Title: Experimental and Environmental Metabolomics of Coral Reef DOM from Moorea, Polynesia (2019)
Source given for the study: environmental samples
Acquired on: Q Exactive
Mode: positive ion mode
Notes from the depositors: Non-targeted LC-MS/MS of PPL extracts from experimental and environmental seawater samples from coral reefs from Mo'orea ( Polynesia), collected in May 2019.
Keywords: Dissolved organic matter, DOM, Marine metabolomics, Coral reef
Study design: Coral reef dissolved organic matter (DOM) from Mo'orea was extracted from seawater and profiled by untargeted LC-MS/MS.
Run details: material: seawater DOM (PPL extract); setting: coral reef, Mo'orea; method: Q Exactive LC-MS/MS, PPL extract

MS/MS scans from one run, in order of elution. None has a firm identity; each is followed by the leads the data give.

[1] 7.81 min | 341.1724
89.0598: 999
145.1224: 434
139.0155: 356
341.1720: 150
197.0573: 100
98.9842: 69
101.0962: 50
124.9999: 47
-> Ion formula probably C14H30O7P+.
Peak assignments: 341.1720 C14H30O7P+ (precursor); 197.0573 C6H14O5P+ (loss of C8H16O2); 145.1224 C8H17O2+ (loss of C6H13O5P); 139.0155 C3H8O4P+; 124.9999 C2H6O4P+; 101.0962 C6H13O+; 98.9842 H4O4P+; 89.0598 C4H9O2+

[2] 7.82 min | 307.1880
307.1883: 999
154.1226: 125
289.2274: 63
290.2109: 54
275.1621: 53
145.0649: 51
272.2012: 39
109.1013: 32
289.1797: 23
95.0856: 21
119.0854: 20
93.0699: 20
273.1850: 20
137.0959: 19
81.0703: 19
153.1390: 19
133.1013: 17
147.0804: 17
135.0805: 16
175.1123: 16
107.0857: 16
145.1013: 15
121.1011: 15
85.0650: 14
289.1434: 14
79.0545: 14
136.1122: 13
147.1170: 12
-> Composition C16H28NaO4+; not identified further. Another ion of the same compound would help confirm this.

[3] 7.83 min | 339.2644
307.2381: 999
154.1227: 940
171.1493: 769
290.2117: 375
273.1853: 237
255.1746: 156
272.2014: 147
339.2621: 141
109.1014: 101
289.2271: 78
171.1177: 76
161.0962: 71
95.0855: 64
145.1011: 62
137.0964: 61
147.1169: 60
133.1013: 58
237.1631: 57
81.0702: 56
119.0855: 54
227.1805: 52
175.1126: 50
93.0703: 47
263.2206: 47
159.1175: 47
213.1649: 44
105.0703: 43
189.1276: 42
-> Ion formula probably C19H35N2O3+.
Peak assignments: 339.2621 C19H35N2O3+ (precursor); 307.2381 C18H31N2O2+ (loss of CH4O); 290.2117 C18H28NO2+ (loss of CH7NO); 289.2271 C18H29N2O+ (loss of CH6O2); 272.2014 C18H26NO+ (loss of CH9NO2); 227.1805 C17H23+ (loss of C2H12N2O3); 175.1126 C12H15O+ (loss of C7H20N2O2); 171.1493 C9H19N2O+ (loss of C10H16O2); 171.1177 C13H15+ (loss of C6H20N2O3); 161.0962 C11H13O+ (loss of C8H22N2O2); 159.1175 C12H15+ (loss of C7H20N2O3); 154.1227 C9H16NO+ (loss of C10H19NO2); 147.1169 C11H15+ (loss of C8H20N2O3); 145.1011 C11H13+ (loss of C8H22N2O3); 137.0964 C9H13O+; 133.1013 C10H13+; 119.0855 C9H11+; 109.1014 C8H13+; 105.0703 C8H9+; 95.0855 C7H11+; 93.0703 C7H9+; 81.0702 C6H9+

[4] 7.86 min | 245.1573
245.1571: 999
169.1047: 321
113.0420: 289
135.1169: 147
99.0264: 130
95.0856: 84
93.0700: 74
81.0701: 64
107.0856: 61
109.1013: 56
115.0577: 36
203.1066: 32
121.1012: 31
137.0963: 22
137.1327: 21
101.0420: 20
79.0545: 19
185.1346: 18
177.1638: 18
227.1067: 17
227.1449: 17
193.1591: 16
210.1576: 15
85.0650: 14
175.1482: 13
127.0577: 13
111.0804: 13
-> Formula candidates: C13H25O2S+ (88% of fragment height). Assuming C13H25O2S+: assigned ions: 193.1591 C13H21O+, 177.1638 C13H21+, 175.1482 C13H19+, 169.1047 C10H17S+, 137.1327 C10H17+, 137.0963 C9H13O+, 135.1169 C10H15+, 127.0577 C7H11S+, 121.1012 C9H13+, 115.0577 C6H11S+, 113.0420 C6H9S+, 111.0804 C7H11O+, 109.1013 C8H13+, 107.0856 C8H11+, 101.0420 C5H9S+, 99.0264 C5H7S+, 95.0856 C7H11+, 93.0700 C7H9+, 85.0650 C5H9O+, 81.0701 C6H9+, 79.0545 C6H7+.

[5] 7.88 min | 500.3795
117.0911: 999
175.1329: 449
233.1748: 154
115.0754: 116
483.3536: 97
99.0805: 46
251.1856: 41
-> [M+NH4]+ of C24H50O9, probably PPG (8), CC(O)COC(C)COC(C)COC(C)COC(C)COC(C)COC(C)COC(C)CO. Likely class: Organooxygen compounds.
Chance of each structure for C24H50O9 [M+NH4]+: PPG (8), CC(O)COC(C)COC(C)COC(C)COC(C)COC(C)COC(C)COC(C)CO (0.77); OCCCOCCCOCCCOCCCOCCCOCCCOCCCOCCCO (0.05); CC(O)COC(C)COC(C)COC(C)COCC(C)OCC(C)OCC(C)OCC(C)O (0.04); not listed (0.14)
Peak assignments: 483.3536 C24H51O9+ (loss of NH3); 251.1856 C12H27O5+; 233.1748 C12H25O4+; 175.1329 C9H19O3+; 117.0911 C6H13O2+; 115.0754 C6H11O2+; 99.0805 C6H11O+

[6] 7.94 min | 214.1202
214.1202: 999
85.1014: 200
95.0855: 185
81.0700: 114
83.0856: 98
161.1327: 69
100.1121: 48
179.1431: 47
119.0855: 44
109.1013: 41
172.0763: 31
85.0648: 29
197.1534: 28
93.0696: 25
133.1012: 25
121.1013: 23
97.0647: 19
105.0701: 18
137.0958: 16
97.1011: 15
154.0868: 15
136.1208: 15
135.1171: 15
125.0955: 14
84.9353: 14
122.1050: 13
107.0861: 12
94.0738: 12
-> Ion formula probably C12H17NNaO+. This scan alone may not settle the call.
Peak assignments: 214.1202 C12H17NNaO+ (precursor); 161.1327 C12H17+ (loss of NNaO); 137.0958 C9H13O+ (loss of C3H4NNa); 135.1171 C10H15+ (loss of C2H2NNaO); 133.1012 C10H13+ (loss of C2H4NNaO); 125.0955 C8H13O+ (loss of C4H4NNa); 121.1013 C9H13+ (loss of C3H4NNaO); 119.0855 C9H11+ (loss of C3H6NNaO); 109.1013 C8H13+ (loss of C4H4NNaO); 107.0861 C8H11+ (loss of C4H6NNaO); 105.0701 C8H9+ (loss of C4H8NNaO); 100.1121 C6H14N+ (loss of C6H3NaO); 97.1011 C7H13+ (loss of C5H4NNaO); 97.0647 C6H9O+ (loss of C6H8NNa); 95.0855 C7H11+ (loss of C5H6NNaO); 93.0696 C7H9+ (loss of C5H8NNaO); 85.1014 C6H13+ (loss of C6H4NNaO); 85.0648 C5H9O+ (loss of C7H8NNa); 83.0856 C6H11+ (loss of C6H6NNaO); 81.0700 C6H9+ (loss of C6H8NNaO)

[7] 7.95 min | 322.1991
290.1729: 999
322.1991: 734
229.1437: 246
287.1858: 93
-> Ion formula probably C16H29NNaO4+.
Peak assignments: 322.1991 C16H29NNaO4+ (precursor); 290.1729 C15H25NNaO3+ (loss of CH4O); 229.1437 C12H21O4+ (loss of C4H8NNa)

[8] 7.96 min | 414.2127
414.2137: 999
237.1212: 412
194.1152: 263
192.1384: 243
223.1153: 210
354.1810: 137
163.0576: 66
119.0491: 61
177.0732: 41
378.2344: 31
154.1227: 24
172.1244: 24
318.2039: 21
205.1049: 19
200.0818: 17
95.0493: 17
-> Composition C20H32NO8+; not identified further. This scan alone may not settle the call.
Peak assignments: 414.2137 C20H32NO8+ (precursor); 192.1384 C12H18NO+; 154.1227 C9H16NO+; 119.0491 C8H7O+; 95.0493 C6H7O+

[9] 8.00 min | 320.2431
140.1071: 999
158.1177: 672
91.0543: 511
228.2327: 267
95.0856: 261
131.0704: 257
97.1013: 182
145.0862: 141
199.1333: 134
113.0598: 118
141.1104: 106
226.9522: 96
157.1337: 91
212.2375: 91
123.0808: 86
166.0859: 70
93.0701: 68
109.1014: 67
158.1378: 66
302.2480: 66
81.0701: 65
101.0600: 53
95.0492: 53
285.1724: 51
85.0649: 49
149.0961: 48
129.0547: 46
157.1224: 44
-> Ion formula probably C16H34NO5+. Another ion of the same compound would help confirm this.
Peak assignments: 228.2327 C14H30NO+ (loss of C2H4O4); 212.2375 C14H30N+ (loss of C2H4O5); 166.0859 C9H12NO2+ (loss of C7H22O3); 158.1177 C8H16NO2+ (loss of C8H18O3); 157.1224 C9H17O2+ (loss of C7H17NO3); 149.0961 C10H13O+ (loss of C6H21NO4); 145.0862 C7H13O3+ (loss of C9H21NO2); 140.1071 C8H14NO+ (loss of C8H20O4); 131.0704 C6H11O3+ (loss of C10H23NO2); 129.0547 C6H9O3+ (loss of C10H25NO2); 123.0808 C8H11O+ (loss of C8H23NO4); 113.0598 C6H9O2+; 109.1014 C8H13+; 101.0600 C5H9O2+; 97.1013 C7H13+; 95.0856 C7H11+; 95.0492 C6H7O+; 93.0701 C7H9+; 91.0543 C7H7+; 85.0649 C5H9O+; 81.0701 C6H9+

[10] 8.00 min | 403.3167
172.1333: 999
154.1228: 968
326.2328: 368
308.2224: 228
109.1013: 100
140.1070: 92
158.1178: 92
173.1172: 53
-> Formula candidates: C21H43N2O5+ (97% of fragment height). Top candidate: [M+H]+ of C21H42N2O5. Assuming C21H43N2O5+: fragment formulas: 326.2328 C18H32NO4+, 308.2224 C18H30NO3+, 173.1172 C9H17O3+, 172.1333 C9H18NO2+, 158.1178 C8H16NO2+, 154.1228 C9H16NO+, 140.1070 C8H14NO+, 109.1013 C8H13+.

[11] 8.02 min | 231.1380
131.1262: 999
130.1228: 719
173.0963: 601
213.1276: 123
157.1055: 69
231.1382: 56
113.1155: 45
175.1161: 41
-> Composition C15H19O2+; not identified further. Some main peaks are unassigned, so the spectrum may be mixed.

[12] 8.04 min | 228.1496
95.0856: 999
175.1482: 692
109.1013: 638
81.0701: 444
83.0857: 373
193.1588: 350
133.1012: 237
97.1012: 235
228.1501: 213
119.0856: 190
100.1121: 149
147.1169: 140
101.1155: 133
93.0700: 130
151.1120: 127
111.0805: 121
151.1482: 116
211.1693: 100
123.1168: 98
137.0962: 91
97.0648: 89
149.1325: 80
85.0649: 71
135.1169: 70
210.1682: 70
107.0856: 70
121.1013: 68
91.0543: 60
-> Ion formula probably C14H18N3+.
Peak assignments: 228.1501 C14H18N3+ (precursor); 147.1169 C11H15+ (loss of C3H3N3); 135.1169 C10H15+ (loss of C4H3N3); 133.1012 C10H13+ (loss of C4H5N3); 123.1168 C9H15+ (loss of C5H3N3); 121.1013 C9H13+ (loss of C5H5N3); 119.0856 C9H11+ (loss of C5H7N3); 109.1013 C8H13+ (loss of C6H5N3); 107.0856 C8H11+ (loss of C6H7N3); 100.1121 C6H14N+ (loss of C8H4N2); 97.1012 C7H13+ (loss of C7H5N3); 95.0856 C7H11+ (loss of C7H7N3); 93.0700 C7H9+ (loss of C7H9N3); 91.0543 C7H7+ (loss of C7H11N3); 83.0857 C6H11+ (loss of C8H7N3); 81.0701 C6H9+ (loss of C8H9N3)

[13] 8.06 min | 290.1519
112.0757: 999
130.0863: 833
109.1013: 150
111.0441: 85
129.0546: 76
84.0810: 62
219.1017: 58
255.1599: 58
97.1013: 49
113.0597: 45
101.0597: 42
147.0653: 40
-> Low-mass fragments fit 130.0863 C6H12NO2+, 129.0546 C6H9O3+, 112.0757 C6H10NO+, 111.0441 C6H7O2+, 109.1013 C8H13+, 84.0810 C5H10N+.

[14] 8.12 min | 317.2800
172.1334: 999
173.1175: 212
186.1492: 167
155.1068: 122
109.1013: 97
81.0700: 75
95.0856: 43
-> Ion formula probably C17H37N2O3+. Another ion of the same compound would help confirm this.
Peak assignments: 186.1492 C10H20NO2+ (loss of C7H17NO); 173.1175 C9H17O3+ (loss of C8H20N2); 172.1334 C9H18NO2+ (loss of C8H19NO); 155.1068 C9H15O2+ (loss of C8H22N2O); 109.1013 C8H13+; 95.0856 C7H11+; 81.0700 C6H9+

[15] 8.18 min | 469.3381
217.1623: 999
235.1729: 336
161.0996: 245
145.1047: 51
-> Ion formula probably C24H53O4S2+.
Peak assignments: 235.1729 C12H27O2S+; 217.1623 C12H25OS+; 161.0996 C8H17OS+; 145.1047 C8H17S+

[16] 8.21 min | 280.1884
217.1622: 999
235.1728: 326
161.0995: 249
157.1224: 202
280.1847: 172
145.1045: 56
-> Composition C14H27NNaO3+; not identified further. Another ion of the same compound would help confirm this. Some main peaks are unassigned, so the spectrum may be mixed.

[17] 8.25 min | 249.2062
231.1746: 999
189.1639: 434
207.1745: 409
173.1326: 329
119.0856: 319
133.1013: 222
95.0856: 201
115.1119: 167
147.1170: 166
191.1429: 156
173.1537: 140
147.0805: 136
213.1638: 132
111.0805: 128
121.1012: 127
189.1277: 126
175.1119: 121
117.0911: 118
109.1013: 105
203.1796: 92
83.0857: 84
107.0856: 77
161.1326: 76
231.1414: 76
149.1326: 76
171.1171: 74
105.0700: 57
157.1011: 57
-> Ion formula probably C13H29O4+. This scan alone may not settle the call. Some main peaks are unassigned, so the spectrum may be mixed.

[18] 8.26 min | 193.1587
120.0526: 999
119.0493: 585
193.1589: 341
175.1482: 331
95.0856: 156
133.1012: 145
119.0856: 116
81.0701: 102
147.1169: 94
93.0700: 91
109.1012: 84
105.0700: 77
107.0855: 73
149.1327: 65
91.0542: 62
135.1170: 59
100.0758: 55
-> Composition C13H21O+; not identified further. Possibly formed in the source.

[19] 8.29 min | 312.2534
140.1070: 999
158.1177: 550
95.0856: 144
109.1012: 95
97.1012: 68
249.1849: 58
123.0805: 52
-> Ion C18H34NO3+, likely [M+H]+ of C18H33NO3; structure open.
Peak assignments: 249.1849 C16H25O2+ (loss of C2H9NO); 158.1177 C8H16NO2+ (loss of C10H18O); 140.1070 C8H14NO+ (loss of C10H20O2); 123.0805 C8H11O+ (loss of C10H23NO2); 109.1012 C8H13+; 97.1012 C7H13+; 95.0856 C7H11+
